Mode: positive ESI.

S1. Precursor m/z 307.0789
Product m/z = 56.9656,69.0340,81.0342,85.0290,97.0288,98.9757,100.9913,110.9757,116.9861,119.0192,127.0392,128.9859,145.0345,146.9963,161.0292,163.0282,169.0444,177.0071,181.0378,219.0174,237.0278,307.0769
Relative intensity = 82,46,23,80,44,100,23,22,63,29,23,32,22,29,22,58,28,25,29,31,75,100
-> Reads as calcium adduct ion (CaC7H20N2O7Na+). (p = 0.51). CE 27.5.

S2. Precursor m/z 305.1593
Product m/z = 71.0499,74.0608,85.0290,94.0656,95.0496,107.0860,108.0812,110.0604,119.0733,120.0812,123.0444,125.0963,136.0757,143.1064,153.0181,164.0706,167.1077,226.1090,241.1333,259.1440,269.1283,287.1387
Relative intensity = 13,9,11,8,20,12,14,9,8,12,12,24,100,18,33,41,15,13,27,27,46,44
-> Precursor loses C6H10O5 to 143.1064, C6H12O6 to 125.0963. By mass alone: 143.1064 C8H15O2+, 136.0757 C8H10NO+, 125.0963 C8H13O+, 123.0444 C7H7O2+, 120.0812 C8H10N+, 110.0604 C6H8NO+, 108.0812 C7H10N+, 107.0860 C8H11+, 95.0496 C6H7O+, 94.0656 C6H8N+, 85.0290 C4H5O2+. CE 27.5.

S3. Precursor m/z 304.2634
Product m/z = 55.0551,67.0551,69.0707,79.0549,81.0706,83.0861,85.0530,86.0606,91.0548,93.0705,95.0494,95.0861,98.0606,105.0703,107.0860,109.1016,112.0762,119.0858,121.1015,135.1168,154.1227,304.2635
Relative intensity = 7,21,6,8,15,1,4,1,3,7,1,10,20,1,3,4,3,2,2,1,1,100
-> Best ion formula, uncertain: C20H34NO+. (p = 0.59). CE 27.5.
Annotated peaks: 55.0551: C4H7+; 67.0551: C5H7+; 69.0707: C5H9+; 79.0549: C6H7+; 81.0706: C6H9+; 83.0861: C6H11+; 86.0606: C4H8NO+; 91.0548: C7H7+; 93.0705: C7H9+; 95.0494: C6H7O+; 95.0861: C7H11+; 98.0606: C5H8NO+; 105.0703: C8H9+; 107.0860: C8H11+; 109.1016: C8H13+; 112.0762: C6H10NO+; 119.0858: C9H11+; 121.1015: C9H13+; 135.1168: C10H15+; 154.1227: C9H16NO+; 304.2635: C20H34NO+ (precursor)
Ranked candidates for C20H33NO [M+H]+: CCC=CCC=CCC=CCCCCCCCC1=NCCO1 (in silico) 12%; not listed 88%

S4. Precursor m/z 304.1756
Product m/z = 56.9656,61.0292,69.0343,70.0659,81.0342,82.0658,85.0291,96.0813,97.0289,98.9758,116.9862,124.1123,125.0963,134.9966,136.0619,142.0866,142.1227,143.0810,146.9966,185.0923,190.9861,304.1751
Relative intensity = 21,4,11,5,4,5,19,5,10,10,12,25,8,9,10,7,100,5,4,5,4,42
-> Likely formula C14H25NO6 ([M+H]+, ion C14H26NO6+). (p = 0.80). CE 27.5.
Annotated peaks: 61.0292: C2H5O2+; 69.0343: C4H5O+; 70.0659: C4H8N+; 81.0342: C5H5O+; 82.0658: C5H8N+; 85.0291: C4H5O2+; 96.0813: C6H10N+; 97.0289: C5H5O2+; 124.1123: C8H14N+; 125.0963: C8H13O+; 142.0866: C7H12NO2+; 142.1227: C8H16NO+; 304.1751: C14H26NO6+ (precursor)

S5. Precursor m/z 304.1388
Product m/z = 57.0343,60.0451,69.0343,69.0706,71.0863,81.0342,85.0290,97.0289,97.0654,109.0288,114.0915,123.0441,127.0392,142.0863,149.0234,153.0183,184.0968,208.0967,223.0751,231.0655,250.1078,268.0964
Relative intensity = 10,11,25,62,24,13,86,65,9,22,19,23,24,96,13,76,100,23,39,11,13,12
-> Likely formula C13H21NO7 ([M+H]+, ion C13H22NO7+). (p = 0.79). CE 27.5.
Annotated peaks: 57.0343: C3H5O+; 60.0451: C2H6NO+; 69.0343: C4H5O+; 69.0706: C5H9+; 71.0863: C5H11+; 81.0342: C5H5O+; 85.0290: C4H5O2+; 97.0289: C5H5O2+; 97.0654: C6H9O+; 109.0288: C6H5O2+; 114.0915: C6H12NO+; 123.0441: C7H7O2+; 127.0392: C6H7O3+; 142.0863: C7H12NO2+; 149.0234: C8H5O3+; 153.0183: C7H5O4+; 184.0968: C9H14NO3+; 208.0967: C11H14NO3+; 250.1078: C13H16NO4+

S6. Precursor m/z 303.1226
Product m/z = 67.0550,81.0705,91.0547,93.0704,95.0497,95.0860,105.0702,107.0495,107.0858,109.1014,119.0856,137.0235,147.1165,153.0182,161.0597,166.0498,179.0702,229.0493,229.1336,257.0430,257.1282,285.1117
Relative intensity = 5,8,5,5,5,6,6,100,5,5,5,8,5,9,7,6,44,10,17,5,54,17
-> Likely formula C17H18O5 ([M+H]+, ion C17H19O5+). (p = 0.88). CE 27.5.
Annotated peaks: 67.0550: C5H7+; 81.0705: C6H9+; 91.0547: C7H7+; 93.0704: C7H9+; 95.0497: C6H7O+; 95.0860: C7H11+; 105.0702: C8H9+; 107.0495: C7H7O+; 107.0858: C8H11+; 109.1014: C8H13+; 119.0856: C9H11+; 137.0235: C7H5O3+; 147.1165: C11H15+; 153.0182: C7H5O4+; 161.0597: C10H9O2+; 179.0702: C10H11O3+; 229.0493: C13H9O4+; 285.1117: C17H17O4+

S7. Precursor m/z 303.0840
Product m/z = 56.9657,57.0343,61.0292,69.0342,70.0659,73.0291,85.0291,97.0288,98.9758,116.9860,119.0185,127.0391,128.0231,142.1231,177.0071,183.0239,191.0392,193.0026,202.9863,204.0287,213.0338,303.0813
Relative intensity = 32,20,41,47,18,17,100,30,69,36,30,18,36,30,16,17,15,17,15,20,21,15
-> By mass alone: 142.1231 C8H16NO+, 127.0391 C6H7O3+, 97.0288 C5H5O2+. CE 27.5.

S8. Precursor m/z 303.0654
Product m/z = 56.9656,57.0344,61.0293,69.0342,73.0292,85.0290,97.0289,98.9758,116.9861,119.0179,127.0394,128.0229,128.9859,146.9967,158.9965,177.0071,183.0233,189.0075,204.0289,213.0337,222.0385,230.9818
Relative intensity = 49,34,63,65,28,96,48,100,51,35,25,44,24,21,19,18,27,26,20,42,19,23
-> By mass alone: 127.0394 C6H7O3+, 97.0289 C5H5O2+, 85.0290 C4H5O2+. CE 27.5.

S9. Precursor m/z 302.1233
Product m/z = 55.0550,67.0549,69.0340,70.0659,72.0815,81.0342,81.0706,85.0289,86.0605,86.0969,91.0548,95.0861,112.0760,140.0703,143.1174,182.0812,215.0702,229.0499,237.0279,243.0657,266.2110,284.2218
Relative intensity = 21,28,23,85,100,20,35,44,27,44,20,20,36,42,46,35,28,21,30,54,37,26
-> Best ion formula, uncertain: C13H20NO7+. (p = 0.75). CE 27.5.
Annotated peaks: 55.0550: C4H7+; 67.0549: C5H7+; 69.0340: C4H5O+; 70.0659: C4H8N+; 72.0815: C4H10N+; 81.0342: C5H5O+; 81.0706: C6H9+; 85.0289: C4H5O2+; 86.0605: C4H8NO+; 86.0969: C5H12N+; 91.0548: C7H7+; 95.0861: C7H11+; 112.0760: C6H10NO+; 140.0703: C7H10NO2+; 182.0812: C9H12NO3+

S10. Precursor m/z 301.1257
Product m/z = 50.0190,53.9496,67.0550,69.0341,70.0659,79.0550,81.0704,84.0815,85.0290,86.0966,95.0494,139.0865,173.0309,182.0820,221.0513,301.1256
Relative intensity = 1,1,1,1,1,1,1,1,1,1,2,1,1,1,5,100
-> By mass alone: 139.0865 C7H11N2O+, 95.0494 C6H7O+, 86.0966 C5H12N+, 85.0290 C4H5O2+, 81.0704 C6H9+, 69.0341 C4H5O+. CE 27.5.

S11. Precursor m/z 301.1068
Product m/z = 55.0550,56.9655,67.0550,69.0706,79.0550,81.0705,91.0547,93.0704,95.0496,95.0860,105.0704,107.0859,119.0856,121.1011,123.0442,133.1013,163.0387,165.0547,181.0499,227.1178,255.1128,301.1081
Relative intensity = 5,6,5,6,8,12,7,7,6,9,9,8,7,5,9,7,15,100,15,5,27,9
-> Best ion formula, uncertain: C17H17O5+. (p = 0.84). CE 27.5.
Annotated peaks: 55.0550: C4H7+; 67.0550: C5H7+; 69.0706: C5H9+; 79.0550: C6H7+; 81.0705: C6H9+; 91.0547: C7H7+; 93.0704: C7H9+; 95.0496: C6H7O+; 95.0860: C7H11+; 105.0704: C8H9+; 107.0859: C8H11+; 119.0856: C9H11+; 121.1011: C9H13+; 123.0442: C7H7O2+; 133.1013: C10H13+; 163.0387: C9H7O3+; 165.0547: C9H9O3+; 181.0499: C9H9O4+; 301.1081: C17H17O5+ (precursor)

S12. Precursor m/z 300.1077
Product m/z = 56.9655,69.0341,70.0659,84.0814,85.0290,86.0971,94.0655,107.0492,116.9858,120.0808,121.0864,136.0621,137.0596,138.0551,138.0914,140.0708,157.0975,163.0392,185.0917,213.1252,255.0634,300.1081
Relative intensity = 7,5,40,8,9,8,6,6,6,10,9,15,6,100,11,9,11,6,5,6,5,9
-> Likely formula C13H17NO7 ([M+H]+, ion C13H18NO7+). (p = 0.85). CE 27.5.
Annotated peaks: 69.0341: C4H5O+; 70.0659: C4H8N+; 84.0814: C5H10N+; 85.0290: C4H5O2+; 86.0971: C5H12N+; 94.0655: C6H8N+; 107.0492: C7H7O+; 120.0808: C8H10N+; 121.0864: C5H13O3+; 137.0596: C8H9O2+; 138.0551: C7H8NO2+; 138.0914: C8H12NO+; 140.0708: C7H10NO2+; 163.0392: C9H7O3+; 300.1081: C13H18NO7+ (precursor)

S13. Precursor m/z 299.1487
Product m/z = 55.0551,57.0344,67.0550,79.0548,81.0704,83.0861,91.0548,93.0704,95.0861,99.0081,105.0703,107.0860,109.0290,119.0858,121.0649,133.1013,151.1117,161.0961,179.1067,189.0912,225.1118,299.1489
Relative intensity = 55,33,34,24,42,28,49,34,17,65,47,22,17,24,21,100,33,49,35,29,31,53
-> Likely formula C15H22O6 ([M+H]+, ion C15H23O6+). (p = 0.80). CE 27.5.
Annotated peaks: 55.0551: C4H7+; 57.0344: C3H5O+; 67.0550: C5H7+; 79.0548: C6H7+; 81.0704: C6H9+; 83.0861: C6H11+; 91.0548: C7H7+; 93.0704: C7H9+; 95.0861: C7H11+; 99.0081: C4H3O3+; 105.0703: C8H9+; 107.0860: C8H11+; 109.0290: C6H5O2+; 119.0858: C9H11+; 121.0649: C8H9O+; 133.1013: C10H13+; 151.1117: C10H15O+; 161.0961: C11H13O+; 179.1067: C11H15O2+; 189.0912: C12H13O2+; 225.1118: C12H17O4+; 299.1489: C15H23O6+ (precursor)

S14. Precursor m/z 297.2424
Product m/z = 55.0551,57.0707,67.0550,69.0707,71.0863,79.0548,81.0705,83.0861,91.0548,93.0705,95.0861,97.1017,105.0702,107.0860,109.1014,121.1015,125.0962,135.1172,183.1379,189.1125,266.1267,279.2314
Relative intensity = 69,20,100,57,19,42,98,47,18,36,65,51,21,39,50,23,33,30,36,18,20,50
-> Tentatively the lipid FA 18:1;O2 (C18H34O4, [M+H-H2O]+). (p = 0.53). CE 27.5.
Annotated peaks: 55.0551: C4H7+; 57.0707: C4H9+; 67.0550: C5H7+; 69.0707: C5H9+; 71.0863: C5H11+; 79.0548: C6H7+; 81.0705: C6H9+; 83.0861: C6H11+; 91.0548: C7H7+; 93.0705: C7H9+; 95.0861: C7H11+; 97.1017: C7H13+; 105.0702: C8H9+; 107.0860: C8H11+; 109.1014: C8H13+; 121.1015: C9H13+; 125.0962: C8H13O+; 135.1172: C10H15+; 183.1379: C11H19O2+; 279.2314: C18H31O2+

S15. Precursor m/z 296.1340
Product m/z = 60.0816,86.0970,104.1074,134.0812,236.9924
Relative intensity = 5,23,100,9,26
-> By mass alone: 134.0812 C5H12NO3+, 104.1074 C5H14NO+, 86.0970 C5H12N+. Tentative formulas, best first: C11H22NO8+, score 0.73. CE 27.5.

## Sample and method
Study organism: Morus alba
Instrument: Q Exactive
Dataset: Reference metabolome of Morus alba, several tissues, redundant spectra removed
